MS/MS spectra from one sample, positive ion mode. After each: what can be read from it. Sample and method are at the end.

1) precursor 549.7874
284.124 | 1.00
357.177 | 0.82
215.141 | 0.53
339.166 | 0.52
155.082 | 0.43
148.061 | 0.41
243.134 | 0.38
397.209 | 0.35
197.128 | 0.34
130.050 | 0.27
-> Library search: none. Formula: undetermined. Fragments with one fitting formula: 130.050 C5H8NO3+. Eluted at 4.0 min.

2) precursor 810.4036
129.102 | 1.00 (C6H13N2O+)
187.108 | 0.77 (C8H15N2O3+)
233.129 | 0.62 (C13H17N2O2+)
261.124 | 0.60 (C14H17N2O3+)
424.188 | 0.43
136.074 | 0.38
783.891 | 0.35
402.168 | 0.31
384.156 | 0.31
495.225 | 0.30
-> Tentative composition C40H56N7O11+. (p = 0.55). Eluted at 4.1 min.

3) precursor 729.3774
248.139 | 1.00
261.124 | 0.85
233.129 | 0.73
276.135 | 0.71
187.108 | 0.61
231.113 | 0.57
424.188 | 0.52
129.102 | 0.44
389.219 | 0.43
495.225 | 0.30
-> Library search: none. Formula: undetermined. Eluted at 4.1 min.

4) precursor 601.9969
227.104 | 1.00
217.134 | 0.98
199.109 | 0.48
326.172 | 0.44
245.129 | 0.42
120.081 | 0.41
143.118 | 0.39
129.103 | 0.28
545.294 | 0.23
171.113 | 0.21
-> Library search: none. Formula: undetermined. Fragments with one fitting formula: 120.081 C8H10N+. Eluted at 4.2 min.

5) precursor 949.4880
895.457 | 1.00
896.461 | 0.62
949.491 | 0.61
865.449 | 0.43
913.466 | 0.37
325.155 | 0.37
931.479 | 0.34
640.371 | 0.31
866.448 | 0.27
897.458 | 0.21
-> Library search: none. Formula: undetermined. Neutral losses: H2O to 931.479, 2 H2O to 913.466, 3 H2O to 895.457. Eluted at 4.2 min.

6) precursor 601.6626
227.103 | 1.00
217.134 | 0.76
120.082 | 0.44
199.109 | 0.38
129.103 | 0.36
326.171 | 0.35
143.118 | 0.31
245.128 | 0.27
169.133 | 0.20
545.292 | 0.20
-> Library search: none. Formula: undetermined. Fragments with one fitting formula: 120.082 C8H10N+. Eluted at 4.2 min.

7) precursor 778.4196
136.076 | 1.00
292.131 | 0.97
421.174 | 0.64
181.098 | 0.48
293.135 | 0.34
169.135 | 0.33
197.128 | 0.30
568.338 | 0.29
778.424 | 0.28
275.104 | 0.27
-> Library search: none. Formula: undetermined. Fragments with one fitting formula: 169.135 C9H17N2O+. Eluted at 4.3 min.

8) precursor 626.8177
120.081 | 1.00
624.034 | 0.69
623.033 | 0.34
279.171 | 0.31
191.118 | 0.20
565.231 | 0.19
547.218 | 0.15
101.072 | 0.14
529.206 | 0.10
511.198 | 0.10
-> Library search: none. Formula: undetermined. Fragments with one fitting formula: 120.081 C8H10N+. Eluted at 4.4 min.

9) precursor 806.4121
491.253 | 1.00
806.411 | 0.90 (precursor)
227.104 | 0.81
326.173 | 0.58
492.254 | 0.31
169.099 | 0.28
641.334 | 0.26
316.166 | 0.20 (C17H22N3O3+)
638.320 | 0.18
141.103 | 0.17 (C7H13N2O+)
-> Likely CC(N)C(=O)N1CCCC1C(=O)NC(Cc1ccccc1)C(=O)N1CCCC1C(=O)NC(CCC(=O)O)C(=O)NC(C(=O)NC(Cc1ccccc1)C(=O)O)C(C)C or a close isomer (C41H55N7O10, [M+H]+). Likely class: Carboxylic acids and derivatives. (p = 0.74). Eluted at 4.5 min.
Ranked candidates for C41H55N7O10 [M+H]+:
  74% CC(N)C(=O)N1CCCC1C(=O)NC(Cc1ccccc1)C(=O)N1CCCC1C(=O)NC(CCC(=O)O)C(=O)NC(C(=O)NC(Cc1ccccc1)C(=O)O)C(C)C
  26% not listed

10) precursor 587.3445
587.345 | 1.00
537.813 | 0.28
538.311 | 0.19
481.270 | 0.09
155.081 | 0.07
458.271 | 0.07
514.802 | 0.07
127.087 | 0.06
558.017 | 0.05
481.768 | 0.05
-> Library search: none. Formula: undetermined. Fragments with one fitting formula: 127.087 C6H11N2O+. Eluted at 4.5 min.

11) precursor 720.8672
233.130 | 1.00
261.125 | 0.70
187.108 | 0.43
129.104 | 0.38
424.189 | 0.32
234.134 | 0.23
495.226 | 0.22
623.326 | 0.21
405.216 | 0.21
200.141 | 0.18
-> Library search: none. Formula: undetermined. Fragments with one fitting formula: 129.104 C6H13N2O+. Eluted at 4.6 min.

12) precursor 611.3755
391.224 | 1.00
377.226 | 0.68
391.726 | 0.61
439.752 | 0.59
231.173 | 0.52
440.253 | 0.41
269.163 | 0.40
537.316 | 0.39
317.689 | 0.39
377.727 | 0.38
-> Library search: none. Formula: undetermined. Eluted at 4.6 min.

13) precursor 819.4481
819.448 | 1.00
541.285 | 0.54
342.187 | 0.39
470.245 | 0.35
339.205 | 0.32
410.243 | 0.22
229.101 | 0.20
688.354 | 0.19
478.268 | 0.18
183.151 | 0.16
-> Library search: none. Formula: undetermined. Eluted at 4.6 min.

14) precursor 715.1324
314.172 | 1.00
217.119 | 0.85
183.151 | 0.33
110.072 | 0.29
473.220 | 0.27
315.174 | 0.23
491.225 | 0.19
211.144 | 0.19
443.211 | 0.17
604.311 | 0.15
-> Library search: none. Formula: undetermined. Eluted at 4.7 min.

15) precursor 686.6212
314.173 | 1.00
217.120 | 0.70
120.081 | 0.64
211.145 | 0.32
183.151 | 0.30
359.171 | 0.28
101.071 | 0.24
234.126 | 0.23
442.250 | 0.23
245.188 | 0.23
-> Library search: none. Formula: undetermined. Fragments with one fitting formula: 120.081 C8H10N+, 101.071 C4H9N2O+. Eluted at 4.7 min.

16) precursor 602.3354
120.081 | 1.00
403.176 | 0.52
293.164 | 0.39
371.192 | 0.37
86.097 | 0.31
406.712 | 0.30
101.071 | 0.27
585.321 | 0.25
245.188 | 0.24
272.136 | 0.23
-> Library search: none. Formula: undetermined. Fragments with one fitting formula: 120.081 C8H10N+, 101.071 C4H9N2O+, 86.097 C5H12N+. Eluted at 4.7 min.

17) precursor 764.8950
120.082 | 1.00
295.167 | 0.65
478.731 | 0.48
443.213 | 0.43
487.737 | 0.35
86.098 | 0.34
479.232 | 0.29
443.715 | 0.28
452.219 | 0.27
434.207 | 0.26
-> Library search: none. Formula: undetermined. Fragments with one fitting formula: 120.082 C8H10N+. Eluted at 4.7 min.

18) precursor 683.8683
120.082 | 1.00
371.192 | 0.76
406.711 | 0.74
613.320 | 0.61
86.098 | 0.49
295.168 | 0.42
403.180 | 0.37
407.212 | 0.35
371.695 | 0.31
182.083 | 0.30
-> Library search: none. Formula: undetermined. Fragments with one fitting formula: 120.082 C8H10N+. Eluted at 4.7 min.

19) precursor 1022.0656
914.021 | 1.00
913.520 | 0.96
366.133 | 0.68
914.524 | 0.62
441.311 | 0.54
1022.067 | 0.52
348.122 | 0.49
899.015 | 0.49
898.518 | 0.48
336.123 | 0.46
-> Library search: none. Formula: undetermined. Eluted at 4.8 min.

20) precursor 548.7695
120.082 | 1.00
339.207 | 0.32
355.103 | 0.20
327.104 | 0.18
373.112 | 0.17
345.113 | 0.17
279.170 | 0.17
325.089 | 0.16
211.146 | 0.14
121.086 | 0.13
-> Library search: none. Formula: undetermined. Fragments with one fitting formula: 120.082 C8H10N+. Eluted at 4.8 min.

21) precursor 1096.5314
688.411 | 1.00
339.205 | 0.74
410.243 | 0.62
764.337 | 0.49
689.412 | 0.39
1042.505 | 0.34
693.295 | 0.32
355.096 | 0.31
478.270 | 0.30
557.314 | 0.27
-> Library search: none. Formula: undetermined. Neutral losses: 3 H2O to 1042.505. Eluted at 4.8 min.

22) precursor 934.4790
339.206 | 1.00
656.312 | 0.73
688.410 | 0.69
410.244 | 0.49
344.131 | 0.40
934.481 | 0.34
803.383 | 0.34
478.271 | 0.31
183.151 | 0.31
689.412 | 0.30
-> Ion C43H68N9O12S+, likely [M+H]+ of C43H67N9O12S; structure open. Likely class: Polypeptides. (p = 0.85). Eluted at 4.8 min.

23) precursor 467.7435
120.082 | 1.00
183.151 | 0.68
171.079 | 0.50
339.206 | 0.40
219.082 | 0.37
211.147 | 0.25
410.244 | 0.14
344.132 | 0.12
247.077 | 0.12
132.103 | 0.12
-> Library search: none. Formula: undetermined. Fragments with one fitting formula: 132.103 C6H14NO2+. Eluted at 4.8 min.

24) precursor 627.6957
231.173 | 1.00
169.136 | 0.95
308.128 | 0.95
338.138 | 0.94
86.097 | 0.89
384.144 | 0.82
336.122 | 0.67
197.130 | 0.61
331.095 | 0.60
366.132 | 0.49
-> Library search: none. Formula: undetermined. Fragments with one fitting formula: 86.097 C5H12N+. Eluted at 4.8 min.

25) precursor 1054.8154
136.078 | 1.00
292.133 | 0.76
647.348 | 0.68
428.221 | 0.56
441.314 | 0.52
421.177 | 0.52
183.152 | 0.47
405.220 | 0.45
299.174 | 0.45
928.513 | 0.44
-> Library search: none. Formula: undetermined. Eluted at 5.0 min.

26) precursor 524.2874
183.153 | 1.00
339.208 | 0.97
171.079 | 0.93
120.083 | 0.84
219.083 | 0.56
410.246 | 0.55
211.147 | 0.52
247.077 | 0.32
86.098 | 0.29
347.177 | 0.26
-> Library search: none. Formula: undetermined. Eluted at 5.1 min.

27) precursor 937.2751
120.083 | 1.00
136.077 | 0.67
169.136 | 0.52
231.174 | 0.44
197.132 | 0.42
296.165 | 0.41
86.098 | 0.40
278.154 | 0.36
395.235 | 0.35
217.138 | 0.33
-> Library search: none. Formula: undetermined. Fragments with one fitting formula: 136.077 C8H10NO+. Eluted at 5.3 min.

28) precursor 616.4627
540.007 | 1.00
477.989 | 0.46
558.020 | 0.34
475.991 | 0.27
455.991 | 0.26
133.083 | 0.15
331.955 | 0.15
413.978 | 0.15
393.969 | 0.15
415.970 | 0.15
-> Tentative composition C30H66NO11+. The call may need more than this one scan. Some main peaks are unassigned, so the spectrum may be mixed. Eluted at 7.1 min.

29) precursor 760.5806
184.074 | 1.00 (C5H15NO4P+)
177.111 | 0.07
133.085 | 0.06
760.582 | 0.05 (precursor)
185.078 | 0.04
89.065 | 0.03
-> Tentatively the lipid PC 34:1 (C42H82NO8P, [M+H]+). A better scan would help confirm this. (p = 0.55). Eluted at 8.5 min.

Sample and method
Source given for the study: food metagenome
Acquired on: maXis
Preparation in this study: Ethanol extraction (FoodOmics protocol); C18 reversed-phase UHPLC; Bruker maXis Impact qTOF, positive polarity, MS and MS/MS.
Sample metadata: extract: ethanol; material: yogurt; method: C18 reversed-phase UHPLC, maXis Impact, positive mode
Title: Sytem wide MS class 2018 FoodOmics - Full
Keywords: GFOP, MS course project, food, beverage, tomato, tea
